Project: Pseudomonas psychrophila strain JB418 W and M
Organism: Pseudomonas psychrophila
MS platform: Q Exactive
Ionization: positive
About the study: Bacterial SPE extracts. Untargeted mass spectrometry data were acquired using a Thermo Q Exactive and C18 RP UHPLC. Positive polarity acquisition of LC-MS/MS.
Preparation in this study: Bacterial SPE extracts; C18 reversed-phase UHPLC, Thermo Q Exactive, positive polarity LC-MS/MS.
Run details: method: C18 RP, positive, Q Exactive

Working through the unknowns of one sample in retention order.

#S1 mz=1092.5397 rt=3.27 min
  70.0655/37 "C4H8N+"
  84.0810/100 "C5H10N+"
  86.0966/8 "C5H12N+"
  104.0529/17 "C4H10NS+"
  129.1023/95 "C6H13N2O+"
  167.1181/9 "C9H15N2O+"
  183.1494/37 "C10H19N2O+"
  185.0925/6
  185.1280/6 "C9H17N2O2+"
  188.0708/8
  189.0873/9 "C7H13N2O4+"
  205.0980/8
  211.1444/15
  240.1340/8 "C11H18N3O3+"
-> Ion formula probably C49H78N11O15S+. (p = 0.55)

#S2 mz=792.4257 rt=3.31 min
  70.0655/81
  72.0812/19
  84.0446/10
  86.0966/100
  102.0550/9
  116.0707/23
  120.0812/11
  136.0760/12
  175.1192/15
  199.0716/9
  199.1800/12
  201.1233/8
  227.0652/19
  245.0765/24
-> Fragments with one fitting formula: 136.0760 C8H10NO+, 120.0812 C8H10N+, 116.0707 C5H10NO2+, 102.0550 C4H8NO2+, 86.0966 C5H12N+, 84.0446 C4H6NO+, 72.0812 C4H10N+, 70.0655 C4H8N+.

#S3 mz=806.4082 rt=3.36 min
  70.0655/70 "C4H8N+"
  72.0812/4 "C4H10N+"
  120.0809/32 "C8H10N+"
  141.1023/9 "C7H13N2O+"
  169.0973/11 "C8H13N2O2+"
  217.1338/25 "C13H17N2O+"
  219.1496/13 "C13H19N2O+"
  245.1127/100 "C10H17N2O5+"
  247.1444/11 "C14H19N2O2+"
  316.1660/4 "C17H22N3O3+"
  489.2354/7 "C24H33N4O7+"
-> Likely CC(NC(=O)C(NC(=O)C(N)Cc1ccccc1)C(C)C)C(=O)N1CCCC1C(=O)NC(Cc1ccccc1)C(=O)N1CCCC1C(=O)NC(CCC(=O)O)C(=O)O or a close isomer (C41H55N7O10, [M+H]+). (p = 0.74).
Candidates for C41H55N7O10 [M+H]+, with the chance of each: CC(NC(=O)C(NC(=O)C(N)Cc1ccccc1)C(C)C)C(=O)N1CCCC1C(=O)NC(Cc1ccccc1)C(=O)N1CCCC1C(=O)NC(CCC(=O)O)C(=O)O (74%) | not listed (26%)

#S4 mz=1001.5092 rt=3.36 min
  70.0655/100 "C4H8N+"
  120.0809/22 "C8H10N+"
  127.0867/6 "C6H11N2O+"
  136.0758/23 "C8H10NO+"
  155.0816/47 "C7H11N2O2+"
  183.1493/46 "C10H19N2O+"
  217.1339/11 "C13H17N2O+"
  230.1138/30 "C9H16N3O4+"
  233.1287/16 "C13H17N2O2+"
  240.1706/9 "C12H22N3O2+"
  252.1346/14 "C12H18N3O3+"
  261.1235/9 "C14H17N2O3+"
  337.2237/26 "C17H29N4O3+"
  365.2189/9
-> Tentatively CCC(C)C(NC(=O)C1CCCN1C(=O)CNC(=O)C1CCCN1C(=O)C(Cc1ccccc1)NC(=O)C1CCCN1C(=O)C(N)Cc1ccc(O)cc1)C(=O)N1CCCC1C(=O)NC(CC(N)=O)C(=O)O or a related isomer (C50H68N10O12, [M+H]+). (p = 0.51).
Candidates for C50H68N10O12 [M+H]+, with the chance of each: CCC(C)C(NC(=O)C1CCCN1C(=O)CNC(=O)C1CCCN1C(=O)C(Cc1ccccc1)NC(=O)C1CCCN1C(=O)C(N)Cc1ccc(O)cc1)C(=O)N1CCCC1C(=O)NC(CC(N)=O)C(=O)O (41%) | not listed (59%)

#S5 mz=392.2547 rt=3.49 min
  86.0966/61 "C5H12N+"
  120.0809/100 "C8H10N+"
  233.1651/59 "C14H21N2O+ loss of C7H13NO3"
  245.1861/6 "C12H25N2O3+ loss of C9H9NO"
  261.1600/14 "C15H21N2O2+ loss of C6H13NO2"
-> Tentatively Phe-Leu-Leu, CC(C)CC(NC(=O)C(CC(C)C)NC(=O)C(N)Cc1ccccc1)C(=O)O or a related isomer (C21H33N3O4, [M+H]+). Likely class: Polypeptides. (p = 0.53).
Candidates for C21H33N3O4 [M+H]+, with the chance of each: Phe-Leu-Leu, CC(C)CC(NC(=O)C(CC(C)C)NC(=O)C(N)Cc1ccccc1)C(=O)O (34%) | Phe-Leu-Ile, CCC(C)C(NC(=O)C(CC(C)C)NC(=O)C(N)Cc1ccccc1)C(=O)O (14%) | Phe-Ile-Leu, CCC(C)C(NC(=O)C(N)Cc1ccccc1)C(=O)NC(CC(C)C)C(=O)O (8%) | Phe-Ile-Ile, CCC(C)C(NC(=O)C(NC(=O)C(N)Cc1ccccc1)C(C)CC)C(=O)O (5%) | not listed (39%)

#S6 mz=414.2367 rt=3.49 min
  70.0655/59 "C4H8N+"
  86.0967/7 "C5H12N+"
  116.0707/6 "C5H10NO2+"
  142.0629/12 "C8H9NNa+"
  154.0842/8 "C6H13NNaO2+"
  174.1278/6 "C12H16N+"
  183.1493/25 "C10H19N2O+"
  188.0689/18 "C9H11NNaO2+"
  205.0978/4 "C11H13N2O2+"
  211.1441/10 "C11H19N2O2+"
  217.1342/4 "C13H17N2O+ loss of C8H16NNaO3"
  271.1809/4 "C17H23N2O+ loss of C4H10NNaO3"
  301.1524/55 "C15H22N2NaO3+ loss of C6H11NO"
  414.2366/100 "precursor"
-> Tentatively Leu-Ile-Phe, CCC(C)C(NC(=O)C(N)CC(C)C)C(=O)NC(Cc1ccccc1)C(=O)O or a related isomer (C21H33N3O4, [M+Na]+). Likely class: Polypeptides. (p = 0.52)

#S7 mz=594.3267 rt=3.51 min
  70.0655/6 "C4H8N+"
  138.0526/12 "C5H9NNaO2+"
  188.0683/4 "C9H11NNaO2+"
  219.1106/6 "C10H16N2NaO2+"
  235.1048/5
  237.1211/26 "C10H18N2NaO3+"
  285.1207/5 "C14H18N2NaO3+"
  334.1740/73 "C15H25N3NaO4+"
  335.1770/4
  382.1745/6 "C19H25N3NaO4+"
  435.2361/13 "C23H32N4NaO3+ loss of C7H13NO3"
  481.2426/100 "C24H34N4NaO5+ loss of C6H11NO"
  482.2461/11
  594.3267/96 "precursor"
-> Tentatively CC(C)CC(NC(=O)C(Cc1ccccc1)NC(=O)C1CCCN1C(=O)C1CCCN1C(=O)C(N)C(C)C)C(=O)O or a related isomer (C30H45N5O6, [M+Na]+). Likely class: Polypeptides. (p = 0.52).
Candidates for C30H45N5O6 [M+Na]+, with the chance of each: CC(C)CC(NC(=O)C(Cc1ccccc1)NC(=O)C1CCCN1C(=O)C1CCCN1C(=O)C(N)C(C)C)C(=O)O (37%) | CCC(C)C(NC(=O)C(Cc1ccccc1)NC(=O)C1CCCN1C(=O)C1CCCN1C(=O)C(N)C(C)C)C(=O)O (in silico) (7%) | not listed (56%)

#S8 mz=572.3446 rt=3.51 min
  70.0655/100 "C4H8N+"
  72.0811/15 "C4H10N+"
  98.0601/11 "C5H8NO+"
  120.0809/14 "C8H10N+"
  126.0550/10 "C6H8NO2+"
  169.1336/32 "C9H17N2O+"
  197.1285/23 "C10H17N2O2+"
  217.1337/17 "C13H17N2O+"
  245.1287/9 "C14H17N2O2+"
  279.1704/6 "C15H23N2O3+"
  376.2233/7 "C20H30N3O4+ loss of C10H16N2O2"
  473.2762/17 "C25H37N4O5+ loss of C5H9NO"
-> Tentatively CC(C)CC(NC(=O)C(Cc1ccccc1)NC(=O)C1CCCN1C(=O)C1CCCN1C(=O)C(N)C(C)C)C(=O)O or a related isomer (C30H45N5O6, [M+H]+). Likely class: Polypeptides. (p = 0.62).
Candidates for C30H45N5O6 [M+H]+, with the chance of each: CC(C)CC(NC(=O)C(Cc1ccccc1)NC(=O)C1CCCN1C(=O)C1CCCN1C(=O)C(N)C(C)C)C(=O)O (62%) | not listed (38%)
